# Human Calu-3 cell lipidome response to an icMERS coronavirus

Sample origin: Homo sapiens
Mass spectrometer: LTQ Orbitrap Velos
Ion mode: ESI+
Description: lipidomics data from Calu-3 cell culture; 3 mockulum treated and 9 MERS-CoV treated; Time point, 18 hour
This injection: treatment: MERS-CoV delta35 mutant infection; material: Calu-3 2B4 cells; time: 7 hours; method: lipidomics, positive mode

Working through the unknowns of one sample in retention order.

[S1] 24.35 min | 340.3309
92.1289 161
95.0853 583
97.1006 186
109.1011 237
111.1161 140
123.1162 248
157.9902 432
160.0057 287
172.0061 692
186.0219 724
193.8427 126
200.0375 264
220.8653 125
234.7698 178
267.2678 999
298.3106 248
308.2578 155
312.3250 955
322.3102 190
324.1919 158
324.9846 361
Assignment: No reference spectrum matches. No formula scored well. Fragments with one fitting formula: 123.1162 C9H15+, 111.1161 C8H15+, 109.1011 C8H13+, 97.1006 C7H13+, 95.0853 C7H11+.

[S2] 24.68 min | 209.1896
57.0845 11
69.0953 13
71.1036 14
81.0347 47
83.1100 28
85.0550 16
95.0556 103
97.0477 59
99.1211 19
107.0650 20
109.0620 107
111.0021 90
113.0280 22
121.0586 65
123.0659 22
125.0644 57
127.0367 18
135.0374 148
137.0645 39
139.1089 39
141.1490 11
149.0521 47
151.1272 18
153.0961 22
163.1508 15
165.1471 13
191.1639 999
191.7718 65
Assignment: Ion formula C14H25O+; adduct and structure open. A better scan would help confirm this. Much of the strong signal is not assigned to this ion.

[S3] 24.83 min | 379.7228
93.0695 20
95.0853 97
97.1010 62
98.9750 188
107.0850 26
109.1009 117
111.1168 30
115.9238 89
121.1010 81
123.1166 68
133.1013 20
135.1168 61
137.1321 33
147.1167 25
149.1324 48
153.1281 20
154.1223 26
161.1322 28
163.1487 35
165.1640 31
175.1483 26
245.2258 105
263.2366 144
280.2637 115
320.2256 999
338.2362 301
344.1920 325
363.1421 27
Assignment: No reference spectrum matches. No formula scored well. Fragments with one fitting formula: 135.1168 C10H15+, 123.1166 C9H15+, 121.1010 C9H13+, 109.1009 C8H13+, 97.1010 C7H13+, 95.0853 C7H11+.

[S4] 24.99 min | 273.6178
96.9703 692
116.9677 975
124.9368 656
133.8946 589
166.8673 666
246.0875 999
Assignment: Reads as inorganic or metal-containing ion. (p = 0.65)

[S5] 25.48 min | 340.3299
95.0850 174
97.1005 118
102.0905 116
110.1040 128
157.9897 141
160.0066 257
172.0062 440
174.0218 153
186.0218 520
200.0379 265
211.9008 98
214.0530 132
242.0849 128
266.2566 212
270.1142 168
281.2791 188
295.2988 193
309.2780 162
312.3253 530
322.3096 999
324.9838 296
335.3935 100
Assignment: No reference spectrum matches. No formula scored well. Fragments with one fitting formula: 97.1005 C7H13+, 95.0850 C7H11+.

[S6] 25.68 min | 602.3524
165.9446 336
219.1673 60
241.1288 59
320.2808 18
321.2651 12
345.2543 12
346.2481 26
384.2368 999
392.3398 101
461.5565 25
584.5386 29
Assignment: [M+Na]+ of C34H49N3O5, probably Cn1c(=O)n(Cc2cc(C(C)(C)C)c(O)c(C(C)(C)C)c2)c(=O)n(Cc2cc(C(C)(C)C)c(O)c(C(C)(C)C)c2)c1=O. Class: Benzene and substituted derivatives. A better scan would help confirm this. (p = 0.73).
Assigned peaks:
  384.2368 C21H33N2NaO3+•
Possible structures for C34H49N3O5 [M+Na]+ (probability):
  Cn1c(=O)n(Cc2cc(C(C)(C)C)c(O)c(C(C)(C)C)c2)c(=O)n(Cc2cc(C(C)(C)C)c(O)c(C(C)(C)C)c2)c1=O (0.73)
  other (0.27)

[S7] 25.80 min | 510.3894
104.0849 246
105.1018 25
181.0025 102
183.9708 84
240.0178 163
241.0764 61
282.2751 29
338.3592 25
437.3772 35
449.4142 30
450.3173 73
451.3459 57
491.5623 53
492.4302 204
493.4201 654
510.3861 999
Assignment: Ion formula probably C26H57NO6P+. A better scan would help confirm this.

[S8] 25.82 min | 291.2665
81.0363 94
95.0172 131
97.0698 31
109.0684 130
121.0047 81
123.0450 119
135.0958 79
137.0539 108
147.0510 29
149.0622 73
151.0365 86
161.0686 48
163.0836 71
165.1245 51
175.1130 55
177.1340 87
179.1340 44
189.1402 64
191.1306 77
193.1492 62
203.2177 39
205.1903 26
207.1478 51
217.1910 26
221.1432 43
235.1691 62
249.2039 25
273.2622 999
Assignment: Ion formula probably C20H35O+. A better scan would help confirm this. Much of the strong signal is not assigned to this ion.

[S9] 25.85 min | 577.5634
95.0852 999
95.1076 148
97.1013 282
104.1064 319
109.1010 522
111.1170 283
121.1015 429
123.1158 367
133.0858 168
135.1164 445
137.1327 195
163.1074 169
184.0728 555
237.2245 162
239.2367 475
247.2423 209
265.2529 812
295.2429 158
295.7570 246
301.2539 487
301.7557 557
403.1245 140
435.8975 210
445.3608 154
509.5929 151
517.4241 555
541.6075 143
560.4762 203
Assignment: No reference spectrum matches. No formula scored well. Fragments with one fitting formula: 163.1074 C6H15N2O3+, 137.1327 C10H17+, 135.1164 C10H15+, 133.0858 C6H13O3+, 121.1015 C9H13+, 111.1170 C8H15+, 109.1010 C8H13+, 104.1064 C5H14NO+, 97.1013 C7H13+, 95.0852 C7H11+. Often a marker: 133.0858 (polyethylene glycol unit), 104.1064 (choline); isomers are possible.

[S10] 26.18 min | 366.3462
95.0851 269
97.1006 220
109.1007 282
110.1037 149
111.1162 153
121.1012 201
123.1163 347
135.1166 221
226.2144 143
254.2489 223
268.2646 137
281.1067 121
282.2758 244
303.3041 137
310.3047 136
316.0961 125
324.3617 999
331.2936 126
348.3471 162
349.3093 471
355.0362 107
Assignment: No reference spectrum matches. No formula scored well. Fragments with one fitting formula: 135.1166 C10H15+, 123.1163 C9H15+, 121.1012 C9H13+, 111.1162 C8H15+, 109.1007 C8H13+, 97.1006 C7H13+, 95.0851 C7H11+.

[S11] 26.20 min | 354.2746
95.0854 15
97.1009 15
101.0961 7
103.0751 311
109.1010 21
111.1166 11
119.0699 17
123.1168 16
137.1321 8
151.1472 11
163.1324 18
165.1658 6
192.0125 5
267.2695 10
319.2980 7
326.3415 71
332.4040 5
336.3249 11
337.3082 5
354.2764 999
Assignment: Ion formula C22H37NNaO+; adduct and structure open. This ion alone may not settle the call.

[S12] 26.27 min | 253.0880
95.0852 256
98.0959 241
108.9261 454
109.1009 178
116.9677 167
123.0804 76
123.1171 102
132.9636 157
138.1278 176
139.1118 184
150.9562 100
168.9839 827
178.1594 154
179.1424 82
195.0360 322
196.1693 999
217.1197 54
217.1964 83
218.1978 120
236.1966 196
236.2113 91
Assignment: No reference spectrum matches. No formula scored well. Fragments with one fitting formula: 139.1118 C9H15O+, 123.1171 C9H15+, 123.0804 C8H11O+, 109.1009 C8H13+, 95.0852 C7H11+.

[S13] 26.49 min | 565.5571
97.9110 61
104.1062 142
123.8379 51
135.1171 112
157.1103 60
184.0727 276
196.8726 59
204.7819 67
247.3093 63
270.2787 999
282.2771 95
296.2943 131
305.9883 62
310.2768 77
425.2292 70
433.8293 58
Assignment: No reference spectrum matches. No formula scored well. Fragments with one fitting formula: 135.1171 C10H15+, 104.1062 C5H14NO+.

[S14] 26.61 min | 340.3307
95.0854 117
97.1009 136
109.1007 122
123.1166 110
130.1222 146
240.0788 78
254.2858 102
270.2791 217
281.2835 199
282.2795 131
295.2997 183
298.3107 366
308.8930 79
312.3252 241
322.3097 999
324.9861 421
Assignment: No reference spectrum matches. No formula scored well. Fragments with one fitting formula: 123.1166 C9H15+, 109.1007 C8H13+, 97.1009 C7H13+, 95.0854 C7H11+.

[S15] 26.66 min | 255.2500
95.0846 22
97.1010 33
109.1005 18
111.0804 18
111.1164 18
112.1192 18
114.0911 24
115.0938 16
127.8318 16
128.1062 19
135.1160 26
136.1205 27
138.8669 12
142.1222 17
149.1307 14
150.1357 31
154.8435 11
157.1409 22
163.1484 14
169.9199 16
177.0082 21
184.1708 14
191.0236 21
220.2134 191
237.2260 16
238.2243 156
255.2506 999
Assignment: Ion formula C16H32NO+; adduct and structure open. What was isolated is the M+1 isotope of that ion.

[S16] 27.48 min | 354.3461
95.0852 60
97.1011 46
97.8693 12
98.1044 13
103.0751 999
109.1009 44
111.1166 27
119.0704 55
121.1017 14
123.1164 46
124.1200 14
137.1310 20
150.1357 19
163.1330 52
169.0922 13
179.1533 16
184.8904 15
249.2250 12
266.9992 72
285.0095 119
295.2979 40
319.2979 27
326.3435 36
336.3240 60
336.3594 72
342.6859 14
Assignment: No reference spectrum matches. No formula scored well. Fragments with one fitting formula: 119.0704 C5H11O3+, 95.0852 C7H11+.

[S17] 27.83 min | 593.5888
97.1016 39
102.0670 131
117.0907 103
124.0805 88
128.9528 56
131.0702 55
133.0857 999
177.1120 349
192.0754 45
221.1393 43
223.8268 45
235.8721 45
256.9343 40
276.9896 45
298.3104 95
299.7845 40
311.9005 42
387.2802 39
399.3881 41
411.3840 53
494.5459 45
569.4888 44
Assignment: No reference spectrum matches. No formula scored well. Fragments with one fitting formula: 133.0857 C6H13O3+, 131.0702 C6H11O3+. Often a marker: 133.0857 (polyethylene glycol unit); isomers are possible.

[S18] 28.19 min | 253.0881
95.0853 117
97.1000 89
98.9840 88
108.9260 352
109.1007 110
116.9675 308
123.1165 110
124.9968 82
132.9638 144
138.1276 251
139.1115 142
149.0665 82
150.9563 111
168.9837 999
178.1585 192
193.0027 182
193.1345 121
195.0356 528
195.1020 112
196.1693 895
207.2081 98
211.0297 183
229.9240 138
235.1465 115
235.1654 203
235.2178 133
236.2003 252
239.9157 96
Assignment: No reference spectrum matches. No formula scored well. Fragments with one fitting formula: 139.1115 C9H15O+, 123.1165 C9H15+, 109.1007 C8H13+, 95.0853 C7H11+.

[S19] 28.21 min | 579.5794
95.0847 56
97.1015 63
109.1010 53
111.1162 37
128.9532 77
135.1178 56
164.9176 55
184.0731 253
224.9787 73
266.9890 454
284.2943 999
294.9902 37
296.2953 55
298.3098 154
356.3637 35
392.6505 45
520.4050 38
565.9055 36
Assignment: Ion C37H75N2O2+, likely [M+H]+ of C37H74N2O2; structure open. Class: Fatty Acyls. (p = 0.77).
Assigned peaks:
  95.0847 C7H11+
  97.1015 C7H13+
  109.1010 C8H13+
  284.2943 C18H38NO+
  296.2953 C19H38NO+
  298.3098 C19H40NO+
Possible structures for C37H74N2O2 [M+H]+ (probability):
  N-[(octadecanoylamino)methyl]octadecanamide, CCCCCCCCCCCCCCCCCC(=O)NCNC(=O)CCCCCCCCCCCCCCCCC (0.50)
  CC(C)CCCCCCCCCCCCCCC(=O)NCNC(=O)CCCCCCCCCCCCCCC(C)C (0.08)
  other (0.42)
